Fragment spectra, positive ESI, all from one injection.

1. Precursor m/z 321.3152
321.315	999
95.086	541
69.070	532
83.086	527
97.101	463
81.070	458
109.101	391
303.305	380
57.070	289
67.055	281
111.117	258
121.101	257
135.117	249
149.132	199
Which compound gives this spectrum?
Likely formula C22H42O2 ([M+H-H2O]+, ion C22H41O+). Class: Fatty Acyls. Observed at 8.2 min.
Peak formulas, by exact mass: 57.070: C4H9+ | 67.055: C5H7+ | 69.070: C5H9+ | 81.070: C6H9+ | 83.086: C6H11+ | 95.086: C7H11+ | 97.101: C7H13+ | 109.101: C8H13+ | 111.117: C8H15+ | 121.101: C9H13+ | 135.117: C10H15+ (C12H26O lost) | 149.132: C11H17+ (C11H24O lost) | 303.305: C22H39+ (H2O lost) | 321.315: C22H41O+ (precursor)

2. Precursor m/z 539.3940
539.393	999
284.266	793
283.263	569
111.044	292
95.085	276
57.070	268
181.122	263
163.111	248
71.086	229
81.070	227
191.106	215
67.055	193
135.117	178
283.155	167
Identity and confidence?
Composition C31H55O7+; not identified further. This scan alone may not settle the call. Observed at 8.2 min.
Peak formulas, by exact mass: 57.070: C4H9+ | 67.055: C5H7+ | 71.086: C5H11+ | 81.070: C6H9+ | 95.085: C7H11+ | 111.044: C6H7O2+ | 135.117: C10H15+ | 163.111: C11H15O+ | 181.122: C11H17O2+ | 191.106: C12H15O2+ | 283.263: C18H35O2+ | 539.393: C31H55O7+ (precursor)

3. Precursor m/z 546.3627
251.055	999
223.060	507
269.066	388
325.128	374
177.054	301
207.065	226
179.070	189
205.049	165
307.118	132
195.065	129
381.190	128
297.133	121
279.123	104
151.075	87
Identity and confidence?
Likely formula C28H48O9 ([M+NH4]+, ion C28H52NO9+). Observed at 8.2 min.
Peak formulas, by exact mass: 151.075: C9H11O2+ | 177.054: C10H9O3+ | 179.070: C10H11O3+ | 195.065: C10H11O4+ | 205.049: C11H9O4+ | 207.065: C11H11O4+ | 223.060: C11H11O5+ | 251.055: C12H11O6+ | 269.066: C12H13O7+ | 279.123: C15H19O5+ | 297.133: C15H21O6+

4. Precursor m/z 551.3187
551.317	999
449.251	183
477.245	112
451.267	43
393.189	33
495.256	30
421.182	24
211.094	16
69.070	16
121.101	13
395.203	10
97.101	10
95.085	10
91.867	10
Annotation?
Likely formula C28H48O9 ([M+Na]+, ion C28H48NaO9+). This ion alone may not settle the call. Observed at 8.2 min.
Peak formulas, by exact mass: 69.070: C5H9+ | 95.085: C7H11+ | 97.101: C7H13+ | 121.101: C9H13+ | 211.094: C9H16NaO4+ | 393.189: C19H30NaO7+ (C9H18O2 lost) | 395.203: C19H32NaO7+ (C9H16O2 lost) | 421.182: C20H30NaO8+ (C8H18O lost) | 449.251: C23H38NaO7+ (C5H10O2 lost) | 451.267: C23H40NaO7+ (C5H8O2 lost) | 477.245: C24H38NaO8+ (C4H10O lost) | 495.256: C24H40NaO9+ (C4H8 lost) | 551.317: C28H48NaO9+ (precursor)

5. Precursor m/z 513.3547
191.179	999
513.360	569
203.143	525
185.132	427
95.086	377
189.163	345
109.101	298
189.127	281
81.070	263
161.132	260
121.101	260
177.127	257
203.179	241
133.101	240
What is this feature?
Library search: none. Formula candidates: C30H50NaO5+ (score 0.29, explains 100%). Small ions: 161.132 C12H17+, 133.101 C10H13+, 121.101 C9H13+, 109.101 C8H13+, 95.086 C7H11+, 81.070 C6H9+. Observed at 8.3 min.

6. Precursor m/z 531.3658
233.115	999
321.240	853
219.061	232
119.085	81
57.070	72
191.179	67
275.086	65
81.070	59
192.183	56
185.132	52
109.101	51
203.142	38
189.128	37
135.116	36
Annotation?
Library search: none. No formula scored well. Small ions: 119.085 C9H11+, 109.101 C8H13+, 81.070 C6H9+, 57.070 C4H9+. Observed at 8.3 min.

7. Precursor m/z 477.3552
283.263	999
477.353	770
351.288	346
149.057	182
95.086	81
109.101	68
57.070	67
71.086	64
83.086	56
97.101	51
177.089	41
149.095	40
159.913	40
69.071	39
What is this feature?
Ion formula probably C27H50NaO5+. The call may need more than this one scan. Observed at 8.3 min.
Peak formulas, by exact mass: 57.070: C4H9+ | 71.086: C5H11+ | 83.086: C6H11+ | 95.086: C7H11+ | 97.101: C7H13+ | 109.101: C8H13+ | 149.057: C7H10NaO2+ | 177.089: C9H14NaO2+ | 283.263: C18H35O2+ (C9H15NaO3 lost) | 351.288: C20H40NaO3+ (C7H10O2 lost) | 477.353: C27H50NaO5+ (precursor)

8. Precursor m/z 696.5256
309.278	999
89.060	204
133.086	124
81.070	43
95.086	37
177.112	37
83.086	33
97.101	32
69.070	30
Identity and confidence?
Tentatively CCCCCCCCC=CCCCCCCCC(=O)OCCOCCOCCOCCOCCOCCOCCOCCOCCO or a related isomer (C36H70O11, [M+NH4]+). Observed at 8.3 min.
Ranked candidates for C36H70O11 [M+NH4]+: CCCCCCCCC=CCCCCCCCC(=O)OCCOCCOCCOCCOCCOCCOCCOCCOCCO 64% | something else 36%
Peak formulas, by exact mass: 81.070: C6H9+ | 89.060: C4H9O2+ | 133.086: C6H13O3+ | 309.278: C20H37O2+

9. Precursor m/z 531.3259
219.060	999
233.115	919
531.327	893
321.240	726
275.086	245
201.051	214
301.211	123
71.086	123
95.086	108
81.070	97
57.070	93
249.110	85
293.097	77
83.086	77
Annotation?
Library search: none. No formula scored well. Small ions: 95.086 C7H11+, 83.086 C6H11+, 81.070 C6H9+, 71.086 C5H11+, 57.070 C4H9+. Observed at 8.3 min.

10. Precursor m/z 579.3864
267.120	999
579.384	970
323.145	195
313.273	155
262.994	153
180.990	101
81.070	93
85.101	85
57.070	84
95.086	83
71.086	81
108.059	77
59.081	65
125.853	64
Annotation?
Ion formula probably C31H56NaO8+. Observed at 8.4 min.
Peak formulas, by exact mass: 57.070: C4H9+ | 71.086: C5H11+ | 81.070: C6H9+ | 85.101: C6H13+ | 95.086: C7H11+ | 267.120: C12H20NaO5+ | 313.273: C19H37O3+ | 579.384: C31H56NaO8+ (precursor)

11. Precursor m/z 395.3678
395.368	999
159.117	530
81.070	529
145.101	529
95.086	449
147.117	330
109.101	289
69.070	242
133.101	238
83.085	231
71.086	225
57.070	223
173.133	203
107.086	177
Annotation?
Likely formula C29H50O2 ([M+H-2H2O]+, ion C29H47+). Class: Steroids and steroid derivatives. Observed at 8.4 min.
Peak formulas, by exact mass: 57.070: C4H9+ | 69.070: C5H9+ | 71.086: C5H11+ | 81.070: C6H9+ | 83.085: C6H11+ | 95.086: C7H11+ | 107.086: C8H11+ | 109.101: C8H13+ | 133.101: C10H13+ | 145.101: C11H13+ | 147.117: C11H15+ | 159.117: C12H15+ | 173.133: C13H17+ | 395.368: C29H47+ (precursor)

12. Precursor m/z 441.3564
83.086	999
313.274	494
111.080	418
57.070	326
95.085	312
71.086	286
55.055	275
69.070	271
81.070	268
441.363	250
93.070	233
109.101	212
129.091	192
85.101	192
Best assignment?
Ion formula probably C26H49O5+. This ion alone may not settle the call. Observed at 8.4 min.
Peak formulas, by exact mass: 55.055: C4H7+ | 57.070: C4H9+ | 69.070: C5H9+ | 71.086: C5H11+ | 81.070: C6H9+ | 83.086: C6H11+ | 85.101: C6H13+ | 93.070: C7H9+ | 95.085: C7H11+ | 109.101: C8H13+ | 111.080: C7H11O+ | 129.091: C7H13O2+ | 313.274: C19H37O3+ (C7H12O2 lost)

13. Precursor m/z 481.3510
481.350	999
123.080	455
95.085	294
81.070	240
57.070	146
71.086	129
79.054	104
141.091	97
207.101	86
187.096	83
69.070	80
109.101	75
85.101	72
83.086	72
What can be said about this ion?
Ion formula probably C28H49O6+. Observed at 8.4 min.
Peak formulas, by exact mass: 57.070: C4H9+ | 69.070: C5H9+ | 71.086: C5H11+ | 79.054: C6H7+ | 81.070: C6H9+ | 83.086: C6H11+ | 85.101: C6H13+ | 95.085: C7H11+ | 109.101: C8H13+ | 123.080: C8H11O+ | 141.091: C8H13O2+ | 187.096: C9H15O4+ | 207.101: C12H15O3+ | 481.350: C28H49O6+ (precursor)

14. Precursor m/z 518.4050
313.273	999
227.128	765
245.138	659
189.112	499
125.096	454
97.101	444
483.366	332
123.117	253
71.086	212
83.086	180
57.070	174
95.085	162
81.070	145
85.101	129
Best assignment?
Ion formula probably C28H56NO7+. Observed at 8.4 min.
Peak formulas, by exact mass: 57.070: C4H9+ | 71.086: C5H11+ | 81.070: C6H9+ | 83.086: C6H11+ | 85.101: C6H13+ | 95.085: C7H11+ | 97.101: C7H13+ | 123.117: C9H15+ | 125.096: C8H13O+ | 189.112: C9H17O4+ | 227.128: C12H19O4+ | 245.138: C12H21O5+ | 313.273: C19H37O3+ | 483.366: C28H51O6+ (H2O + NH3 lost)

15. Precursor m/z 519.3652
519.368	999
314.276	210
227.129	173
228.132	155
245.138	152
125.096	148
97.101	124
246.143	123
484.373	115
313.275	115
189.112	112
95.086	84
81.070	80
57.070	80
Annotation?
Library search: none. No formula scored well. Small ions: 125.096 C8H13O+, 97.101 C7H13+, 95.086 C7H11+, 81.070 C6H9+. Observed at 8.4 min.

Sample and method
Source given for the study: environmental samples
Instrument: Q Exactive
Method: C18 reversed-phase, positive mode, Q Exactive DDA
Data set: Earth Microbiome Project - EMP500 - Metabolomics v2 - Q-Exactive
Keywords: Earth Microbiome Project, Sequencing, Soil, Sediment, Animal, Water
